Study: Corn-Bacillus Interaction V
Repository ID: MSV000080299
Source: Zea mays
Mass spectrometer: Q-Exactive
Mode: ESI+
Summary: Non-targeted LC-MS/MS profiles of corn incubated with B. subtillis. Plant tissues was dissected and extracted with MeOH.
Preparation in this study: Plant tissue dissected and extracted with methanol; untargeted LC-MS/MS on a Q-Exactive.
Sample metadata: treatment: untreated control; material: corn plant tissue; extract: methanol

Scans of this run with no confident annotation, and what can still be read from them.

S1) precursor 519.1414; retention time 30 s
strong (>30%): 171.011 [C7H7O3S+] 177.033 196.043 [C9H10NO2S+]
medium (5-30%): 130.050 [C5H8NO3+] 139.040 179.049 198.022 [C8H8NO3S+] 210.022 [C9H8NO3S+] 251.052 299.068 300.059 [C11H12N2O8+•] 317.080 [C12H17N2O6S+] 371.090 [C15H19N2O7S+] 446.124 [C17H24N3O9S+ (C2H3NO2 lost)]
Likely formula C19H26N4O11S ([M+H]+, ion C19H27N4O11S+). (p = 0.80)

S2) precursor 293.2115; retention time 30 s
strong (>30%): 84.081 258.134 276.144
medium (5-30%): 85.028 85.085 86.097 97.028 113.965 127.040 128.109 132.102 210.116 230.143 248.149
Fragments with one fitting formula: 97.028 C5H5O2+, 86.097 C5H12N+, 85.028 C4H5O2+, 84.081 C5H10N+. Often a marker: 84.081 (lysine or pipecolate immonium); isomers are possible.

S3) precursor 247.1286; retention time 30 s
strong (>30%): 84.045 [C4H6NO+] 118.086 [C5H12NO2+] 184.097 [C9H14NO3+ (CH5NO2 lost)]
medium (5-30%): 85.029 [C4H5O2+] 113.964 119.090 121.029 [C7H5O2+] 124.087 127.039 [C6H7O3+] 130.050 [C5H8NO3+] 148.061 [C5H10NO4+ (C5H9NO lost)] 156.104 230.102 [C10H16NO5+ (NH3 lost)] 247.129 [C10H19N2O5+ precursor]
Likely formula C10H18N2O5 ([M+H]+, ion C10H19N2O5+). Class: Carboxylic acids and derivatives. A better scan would help confirm this. (p = 0.90).
Ranked candidates for C10H18N2O5 [M+H]+: gamma-glutamylvaline, CC(C)C(NC(=O)CCC(N)C(=O)O)C(=O)O 19%; 2-amino-5-[[(1S)-1-carboxybutyl]amino]-5-oxopentanoic acid, CCCC(NC(=O)CCC(N)C(=O)O)C(=O)O 13%; not listed 68%

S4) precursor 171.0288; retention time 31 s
strong (>30%): 111.008 [C5H3O3+ (C2H4O2 lost)] 139.003 148.977
medium (5-30%): 89.071 107.950 111.044 125.023 [C6H5O3+ (CH2O2 lost)] 125.961 129.018 [C5H5O4+ (C2H2O lost)] 130.966 139.039 140.006 157.013 [C6H5O5+ (CH2 lost)] 171.029 [C7H7O5+ precursor]
Likely formula C7H6O5 ([M+H]+, ion C7H7O5+). (p = 0.83).
Ranked candidates for C7H6O5 [M+H]+: methyl 2-(2,5-dioxofuran-3-yl)acetate, COC(=O)CC1=CC(=O)OC1=O 35%; not listed 65%

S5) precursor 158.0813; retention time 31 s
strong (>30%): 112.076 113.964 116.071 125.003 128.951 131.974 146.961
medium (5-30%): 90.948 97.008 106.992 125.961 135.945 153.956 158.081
Likely formula C7H11NO3 ([M+H]+, ion C7H12NO3+). Some main peaks are unassigned, so the spectrum may be mixed.

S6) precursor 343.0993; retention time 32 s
strong (>30%): 181.047 [C7H10NaO4+] 343.100 [C13H20NaO9+ precursor]
medium (5-30%): 116.071 165.112 [C7H17O4+] 180.063 182.051 185.042 [C6H10NaO5+]
weak (<5%): 85.029 103.075 [C5H11O2+] 121.029 127.039 164.034
Ion formula probably C13H20NaO9+. (p = 0.65)

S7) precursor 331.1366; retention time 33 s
strong (>30%): 169.047 [C6H10NaO4+] 331.136 [C13H24NaO8+ precursor]
medium (5-30%): 171.063 [C6H12NaO4+] 185.045
weak (<5%): 84.045 85.029 [C4H5O2+] 86.097 120.082 139.040 151.041 157.134 170.053 170.083 308.901
Ion formula probably C13H24NaO8+. (p = 0.51)

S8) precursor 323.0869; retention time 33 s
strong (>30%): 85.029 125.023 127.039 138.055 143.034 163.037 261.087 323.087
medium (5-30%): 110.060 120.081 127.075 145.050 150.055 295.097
Fragments with one fitting formula: 138.055 C7H8NO2+, 127.039 C6H7O3+, 125.023 C6H5O3+, 120.081 C8H10N+, 110.060 C6H8NO+, 85.029 C4H5O2+. Often a marker: 120.081 (phenylalanine immonium); isomers are possible.

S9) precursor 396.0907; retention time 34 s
strong (>30%): 231.048 [C7H12NaO7+] 396.090 [C15H19NNaO10+ precursor]
medium (5-30%): 95.087 [C7H11+] 109.102 147.046 147.118 185.042 [C6H10NaO5+] 232.055
weak (<5%): 83.086 147.060 160.038 161.134 275.995 276.080
Ion formula probably C15H19NNaO10+. A better scan would help confirm this. (p = 0.83).
Ranked candidates for C15H19NO10 [M+Na]+: DIMBOA + O-Hex, COc1ccc2c(c1)OC(OC1OC(CO)C(O)C(O)C1O)C(=O)N2O 26%; not listed 74%

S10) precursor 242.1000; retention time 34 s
strong (>30%): 242.100 [C9H17NNaO5+ precursor]
medium (5-30%): 112.037 [C3H7NNaO2+] 153.052 [C6H10NaO3+ (C3H7NO2 lost)] 224.090 [C9H15NNaO4+ (H2O lost)]
weak (<5%): 81.071 [C6H9+] 139.039 [C7H7O3+] 169.052 170.030 171.065 [C8H11O4+ (CH6NNaO lost)] 175.030 186.079 196.063 203.055 219.021
[M+Na]+ of C9H17NO5, probably pantothenic acid, CC(C)(CO)C(O)C(=O)NCCC(=O)O. (p = 0.81).
Ranked candidates for C9H17NO5 [M+Na]+: pantothenic acid, CC(C)(CO)C(O)C(=O)NCCC(=O)O 81%; not listed 19%

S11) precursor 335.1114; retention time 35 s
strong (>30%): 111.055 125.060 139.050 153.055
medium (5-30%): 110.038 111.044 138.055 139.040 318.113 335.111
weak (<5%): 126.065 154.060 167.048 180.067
Fragments with one fitting formula: 153.055 C8H9O3+, 139.050 C6H7N2O2+, 138.055 C7H8NO2+, 125.060 C7H9O2+, 111.055 C5H7N2O+, 111.044 C6H7O2+.

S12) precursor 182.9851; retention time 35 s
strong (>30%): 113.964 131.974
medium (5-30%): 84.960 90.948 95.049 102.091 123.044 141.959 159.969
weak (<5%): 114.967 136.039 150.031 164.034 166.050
Likely inorganic or metal-containing ion. (p = 0.80)

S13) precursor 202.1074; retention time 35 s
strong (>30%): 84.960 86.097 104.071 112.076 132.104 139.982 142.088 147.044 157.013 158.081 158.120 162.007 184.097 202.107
Likely formula C9H15NO4 ([M+H]+, ion C9H16NO4+).

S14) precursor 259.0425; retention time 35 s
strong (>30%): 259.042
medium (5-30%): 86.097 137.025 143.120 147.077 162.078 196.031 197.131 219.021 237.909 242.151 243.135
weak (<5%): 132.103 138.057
Unassigned.

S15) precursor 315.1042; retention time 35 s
strong (>30%): 153.053 [C6H10NaO3+] 315.104 [C12H20NaO8+ precursor]
medium (5-30%): 122.027 154.057 185.042 [C6H10NaO5+] 195.065 [C10H11O4+]
weak (<5%): 116.070 117.091 [C6H13O2+] 125.059 135.102 [C6H15O3+] 155.068 203.052 276.075 292.048
Ion formula probably C12H20NaO8+. A better scan would help confirm this. (p = 0.72)
